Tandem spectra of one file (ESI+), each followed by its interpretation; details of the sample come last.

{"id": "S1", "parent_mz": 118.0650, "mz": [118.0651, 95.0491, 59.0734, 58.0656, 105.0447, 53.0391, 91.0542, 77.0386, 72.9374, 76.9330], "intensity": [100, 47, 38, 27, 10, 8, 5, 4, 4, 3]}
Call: Composition C8H8N+; not identified further. RT = 0.6 min

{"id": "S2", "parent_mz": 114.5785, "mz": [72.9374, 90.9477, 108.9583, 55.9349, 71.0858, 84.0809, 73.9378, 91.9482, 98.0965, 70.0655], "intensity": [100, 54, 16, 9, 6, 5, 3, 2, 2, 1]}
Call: Formula: undetermined. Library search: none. RT = 0.7 min

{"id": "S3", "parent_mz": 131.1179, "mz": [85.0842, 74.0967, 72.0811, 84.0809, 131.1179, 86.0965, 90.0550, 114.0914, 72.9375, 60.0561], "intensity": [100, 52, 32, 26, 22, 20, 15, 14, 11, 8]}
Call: Likely formula C6H14N2O ([M+H]+, ion C6H15N2O+). RT = 0.4 min.
Peak assignments: 72.0811 = C4H10N+ loss of C2H5NO; 74.0967 = C4H12N+ loss of C2H3NO; 84.0809 = C5H10N+ loss of CH5NO; 86.0965 = C5H12N+ loss of CH3NO; 114.0914 = C6H12NO+ loss of NH3; 131.1179 = precursor
Possible structures for C6H14N2O [M+H]+ (probability): isoleucinamide, CCC(C)C(N)C(N)=O (0.06); CC(C)CC(N)C(N)=O (0.05); not listed (0.89)

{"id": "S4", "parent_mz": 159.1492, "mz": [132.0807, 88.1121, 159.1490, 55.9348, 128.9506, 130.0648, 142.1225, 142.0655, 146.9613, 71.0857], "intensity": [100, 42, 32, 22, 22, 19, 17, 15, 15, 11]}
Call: Likely formula C8H18N2O ([M+H]+, ion C8H19N2O+). RT = 1.1 min

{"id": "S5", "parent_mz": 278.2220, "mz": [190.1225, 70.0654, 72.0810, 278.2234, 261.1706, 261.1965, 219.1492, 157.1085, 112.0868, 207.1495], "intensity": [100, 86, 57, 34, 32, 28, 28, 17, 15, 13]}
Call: Likely formula C16H27N3O ([M+H]+, ion C16H28N3O+). A better scan would help confirm this. RT = 0.6 min.
Peak assignments: 70.0654 = C4H8N+; 72.0810 = C4H10N+; 112.0868 = C5H10N3+; 190.1225 = C12H16NO+ loss of C4H12N2; 207.1495 = C12H19N2O+ loss of C4H9N; 219.1492 = C13H19N2O+ loss of C3H9N; 261.1965 = C16H25N2O+ loss of NH3; 278.2234 = precursor
Possible structures for C16H27N3O [M+H]+ (probability): NCCCCNCCCNC(=O)CCc1ccccc1 (in silico) (0.11); CCc1ccc(C(=O)NCCCNCCCCN)cc1 (in silico) (0.04); not listed (0.85)

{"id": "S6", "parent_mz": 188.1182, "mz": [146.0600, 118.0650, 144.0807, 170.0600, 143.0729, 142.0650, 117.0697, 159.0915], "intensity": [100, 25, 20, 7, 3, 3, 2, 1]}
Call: Ion formula probably C11H14N3+. Another ion of the same compound would help confirm this. Some main peaks are unassigned, so the spectrum may be mixed. RT = 0.9 min

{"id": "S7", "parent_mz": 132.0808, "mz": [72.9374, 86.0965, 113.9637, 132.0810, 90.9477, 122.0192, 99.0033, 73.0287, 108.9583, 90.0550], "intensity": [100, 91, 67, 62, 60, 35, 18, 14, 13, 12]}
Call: Ion formula probably C9H10N+. Some main peaks are unassigned, so the spectrum may be mixed. RT = 0.6 min

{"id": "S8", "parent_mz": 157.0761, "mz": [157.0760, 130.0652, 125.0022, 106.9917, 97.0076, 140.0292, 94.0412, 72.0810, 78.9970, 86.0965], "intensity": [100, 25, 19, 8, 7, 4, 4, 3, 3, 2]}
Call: Ion formula probably C10H9N2+. RT = 0.9 min

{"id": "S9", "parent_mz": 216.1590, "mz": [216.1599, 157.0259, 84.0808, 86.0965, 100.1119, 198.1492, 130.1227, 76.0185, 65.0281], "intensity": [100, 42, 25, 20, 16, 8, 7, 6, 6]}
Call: Ion formula probably C11H22NO3+. RT = 0.8 min.
Peak assignments: 84.0808 = C5H10N+; 86.0965 = C5H12N+; 100.1119 = C6H14N+; 130.1227 = C7H16NO+ loss of C4H6O2; 198.1492 = C11H20NO2+ loss of H2O; 216.1599 = precursor

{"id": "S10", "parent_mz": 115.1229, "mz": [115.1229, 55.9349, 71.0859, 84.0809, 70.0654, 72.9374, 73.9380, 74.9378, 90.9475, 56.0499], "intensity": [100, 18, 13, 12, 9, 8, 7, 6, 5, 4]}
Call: Likely formula C6H14N2 ([M+H]+, ion C6H15N2+). RT = 0.6 min

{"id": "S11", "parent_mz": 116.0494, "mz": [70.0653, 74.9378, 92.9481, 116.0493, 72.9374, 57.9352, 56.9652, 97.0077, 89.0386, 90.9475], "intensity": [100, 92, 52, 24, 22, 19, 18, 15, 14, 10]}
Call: Neutral losses: HCN to 89.0386. Low-mass fragments fit 89.0386 C7H5+. Formula: undetermined. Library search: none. RT = 1.2 min

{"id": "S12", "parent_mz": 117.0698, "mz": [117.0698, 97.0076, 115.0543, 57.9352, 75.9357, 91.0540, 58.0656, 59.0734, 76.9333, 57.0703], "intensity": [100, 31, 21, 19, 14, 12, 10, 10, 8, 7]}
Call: Ion formula probably C9H9+. May be an in-source fragment. RT = 1.0 min

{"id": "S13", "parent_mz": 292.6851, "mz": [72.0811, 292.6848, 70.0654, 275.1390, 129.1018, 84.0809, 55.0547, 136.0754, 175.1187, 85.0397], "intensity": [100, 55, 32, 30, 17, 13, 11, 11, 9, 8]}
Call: Low-mass fragments fit 85.0397 C3H5N2O+, 84.0809 C5H10N+, 72.0811 C4H10N+, 70.0654 C4H8N+, 55.0547 C4H7+. Often a marker: 70.0654 (proline immonium); isomers are possible. Formula: undetermined. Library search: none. RT = 0.5 min

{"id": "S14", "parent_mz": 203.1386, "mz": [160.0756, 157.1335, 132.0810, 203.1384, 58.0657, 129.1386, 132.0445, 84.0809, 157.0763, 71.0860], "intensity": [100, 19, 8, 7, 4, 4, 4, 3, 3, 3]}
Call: Ion formula probably C9H19N2O3+. A better scan would help confirm this. RT = 1.0 min

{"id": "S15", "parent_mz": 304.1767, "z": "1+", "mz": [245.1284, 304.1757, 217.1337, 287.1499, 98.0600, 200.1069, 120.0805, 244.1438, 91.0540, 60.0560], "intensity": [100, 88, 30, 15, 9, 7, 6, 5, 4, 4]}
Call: Likely N=C(N)NCCCC1NC(=O)C(Cc2ccccc2)NC1=O or a close isomer (C15H21N5O2, [M+H]+). RT = 1.1 min.
Peak assignments: 91.0540 = C7H7+; 98.0600 = C5H8NO+; 120.0805 = C8H10N+; 200.1069 = C13H14NO+; 217.1337 = C13H17N2O+ loss of C2H5N3O; 244.1438 = C14H18N3O+ loss of CH4N2O; 245.1284 = C14H17N2O2+ loss of CH5N3; 287.1499 = C15H19N4O2+ loss of NH3; 304.1757 = precursor
Possible structures for C15H21N5O2 [M+H]+ (probability): N=C(N)NCCCC1NC(=O)C(Cc2ccccc2)NC1=O (0.75); not listed (0.25)

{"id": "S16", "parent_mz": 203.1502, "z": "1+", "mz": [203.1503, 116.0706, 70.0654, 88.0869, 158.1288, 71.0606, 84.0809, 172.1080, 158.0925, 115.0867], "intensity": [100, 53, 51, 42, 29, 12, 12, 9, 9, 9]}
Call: [M+H]+ of C8H18N4O2; best candidate, uncertain: Symmetric dimethylarginine, CN=C(NC)NCCCC(N)C(=O)O. RT = 0.3 min.
Peak assignments: 70.0654 = C4H8N+; 71.0606 = C3H7N2+; 84.0809 = C5H10N+; 88.0869 = C3H10N3+; 115.0867 = C5H11N2O+ loss of C3H8N2O; 116.0706 = C5H10NO2+ loss of C3H9N3; 158.0925 = C6H12N3O2+ loss of C2H7N; 158.1288 = C7H16N3O+ loss of CH3NO; 172.1080 = C7H14N3O2+ loss of CH5N; 203.1503 = precursor
Possible structures for C8H18N4O2 [M+H]+ (probability): Symmetric dimethylarginine, CN=C(NC)NCCCC(N)C(=O)O (0.52); N,N-dimethylarginine, [H]N=C(NCCCC(N)C(=O)O)N(C)C (0.12); not listed (0.36)

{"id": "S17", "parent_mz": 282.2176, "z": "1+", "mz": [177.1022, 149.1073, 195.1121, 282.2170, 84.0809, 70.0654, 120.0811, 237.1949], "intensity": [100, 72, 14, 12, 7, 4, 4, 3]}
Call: Low-mass fragments fit 149.1073 C9H13N2+, 84.0809 C5H10N+. Ranked ion formulas (unconfirmed): C15H28N3O2+ 0.37. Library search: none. RT = 0.5 min

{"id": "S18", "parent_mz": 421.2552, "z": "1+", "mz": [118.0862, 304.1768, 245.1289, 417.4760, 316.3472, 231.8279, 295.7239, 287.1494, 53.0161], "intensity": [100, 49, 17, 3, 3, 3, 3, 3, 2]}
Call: Low-mass fragments fit 118.0862 C5H12NO2+. Formula: undetermined. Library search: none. RT = 0.7 min

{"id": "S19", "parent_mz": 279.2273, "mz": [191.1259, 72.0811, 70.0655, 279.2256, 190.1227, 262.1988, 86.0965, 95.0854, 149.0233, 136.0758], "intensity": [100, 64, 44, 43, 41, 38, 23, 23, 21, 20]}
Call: Low-mass fragments fit 86.0965 C5H12N+, 72.0811 C4H10N+, 70.0655 C4H8N+. Often a marker: 86.0965 (leucine or isoleucine immonium), 70.0655 (proline immonium); isomers are possible. Formula: undetermined. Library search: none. RT = 0.7 min

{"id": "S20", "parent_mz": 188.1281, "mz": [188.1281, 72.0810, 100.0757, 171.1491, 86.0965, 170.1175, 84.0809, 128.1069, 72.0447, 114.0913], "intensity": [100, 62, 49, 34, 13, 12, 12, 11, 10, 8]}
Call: Likely formula C9H17NO3 ([M+H]+, ion C9H18NO3+). RT = 0.4 min.
Peak assignments: 72.0447 = C3H6NO+; 72.0810 = C4H10N+; 84.0809 = C5H10N+; 86.0965 = C5H12N+; 100.0757 = C5H10NO+ loss of C4H8O2; 114.0913 = C6H12NO+ loss of C3H6O2; 128.1069 = C7H14NO+ loss of C2H4O2; 170.1175 = C9H16NO2+ loss of H2O; 188.1281 = precursor

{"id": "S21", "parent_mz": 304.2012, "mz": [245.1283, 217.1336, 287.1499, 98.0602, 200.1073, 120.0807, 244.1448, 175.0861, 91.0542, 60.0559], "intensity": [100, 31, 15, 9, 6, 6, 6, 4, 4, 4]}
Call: Neutral losses: C3H9N to 245.1283. Low-mass fragments fit 120.0807 C8H10N+, 98.0602 C5H8NO+. Ranked ion formulas (unconfirmed): C17H26N3O2+ 0.26. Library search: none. RT = 1.1 min

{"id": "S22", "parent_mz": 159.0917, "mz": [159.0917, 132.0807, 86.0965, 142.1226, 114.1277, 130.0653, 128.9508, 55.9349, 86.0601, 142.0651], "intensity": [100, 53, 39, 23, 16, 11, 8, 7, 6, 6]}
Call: Ion formula probably C10H11N2+. RT = 0.5 min

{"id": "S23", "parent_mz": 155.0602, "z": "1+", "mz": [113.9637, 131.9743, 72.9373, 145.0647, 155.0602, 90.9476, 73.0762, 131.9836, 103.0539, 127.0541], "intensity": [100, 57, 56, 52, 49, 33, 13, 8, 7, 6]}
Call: Low-mass fragments fit 127.0541 C10H7+, 73.0762 C3H9N2+. Formula: undetermined. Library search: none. RT = 1.2 min

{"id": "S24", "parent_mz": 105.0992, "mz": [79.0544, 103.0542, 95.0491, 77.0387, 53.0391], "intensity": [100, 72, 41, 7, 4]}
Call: Formula: undetermined. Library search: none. RT = 0.8 min

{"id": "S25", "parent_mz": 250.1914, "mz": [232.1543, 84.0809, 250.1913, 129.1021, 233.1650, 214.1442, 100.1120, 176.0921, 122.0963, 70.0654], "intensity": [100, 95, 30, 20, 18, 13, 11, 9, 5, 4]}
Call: Likely formula C14H23N3O ([M+H]+, ion C14H24N3O+). RT = 0.6 min.
Peak assignments: 70.0654 = C4H8N+; 84.0809 = C5H10N+; 100.1120 = C6H14N+; 122.0963 = C8H12N+; 129.1021 = C6H13N2O+; 233.1650 = C14H21N2O+ loss of NH3; 250.1913 = precursor

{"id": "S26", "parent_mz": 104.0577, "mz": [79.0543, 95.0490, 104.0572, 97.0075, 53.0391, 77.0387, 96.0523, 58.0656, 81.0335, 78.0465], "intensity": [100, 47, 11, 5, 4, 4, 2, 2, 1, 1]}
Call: Formula: undetermined. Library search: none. RT = 0.7 min

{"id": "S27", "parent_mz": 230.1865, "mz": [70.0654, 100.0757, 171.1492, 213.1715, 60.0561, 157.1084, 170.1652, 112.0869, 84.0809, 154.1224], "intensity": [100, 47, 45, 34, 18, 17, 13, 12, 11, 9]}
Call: Ion formula probably C11H24N3O2+. RT = 0.4 min.
Peak assignments: 70.0654 = C4H8N+; 84.0809 = C5H10N+; 100.0757 = C5H10NO+; 112.0869 = C5H10N3+; 154.1224 = C9H16NO+ loss of C2H8N2O; 170.1652 = C9H20N3+ loss of C2H4O2; 171.1492 = C9H19N2O+ loss of C2H5NO

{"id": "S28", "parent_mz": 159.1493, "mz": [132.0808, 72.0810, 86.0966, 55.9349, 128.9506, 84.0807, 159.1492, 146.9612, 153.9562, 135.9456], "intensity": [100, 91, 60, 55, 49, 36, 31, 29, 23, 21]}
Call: Composition C8H19N2O+; not identified further. RT = 0.7 min

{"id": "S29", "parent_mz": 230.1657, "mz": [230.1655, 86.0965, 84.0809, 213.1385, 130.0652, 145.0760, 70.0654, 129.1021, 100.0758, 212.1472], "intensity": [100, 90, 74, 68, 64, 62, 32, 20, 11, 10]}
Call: Likely formula C14H19N3 ([M+H]+, ion C14H20N3+). RT = 0.6 min.
Peak assignments: 70.0654 = C4H8N+; 84.0809 = C5H10N+; 86.0965 = C5H12N+; 130.0652 = C9H8N+; 145.0760 = C9H9N2+ loss of C5H11N; 213.1385 = C14H17N2+ loss of NH3; 230.1655 = precursor

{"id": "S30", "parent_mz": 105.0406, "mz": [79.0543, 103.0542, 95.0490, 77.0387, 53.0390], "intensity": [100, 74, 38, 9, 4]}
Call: Formula: undetermined. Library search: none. RT = 0.8 min

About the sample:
Source given for the study: environmental samples
Instrument: Q Exactive
Preparation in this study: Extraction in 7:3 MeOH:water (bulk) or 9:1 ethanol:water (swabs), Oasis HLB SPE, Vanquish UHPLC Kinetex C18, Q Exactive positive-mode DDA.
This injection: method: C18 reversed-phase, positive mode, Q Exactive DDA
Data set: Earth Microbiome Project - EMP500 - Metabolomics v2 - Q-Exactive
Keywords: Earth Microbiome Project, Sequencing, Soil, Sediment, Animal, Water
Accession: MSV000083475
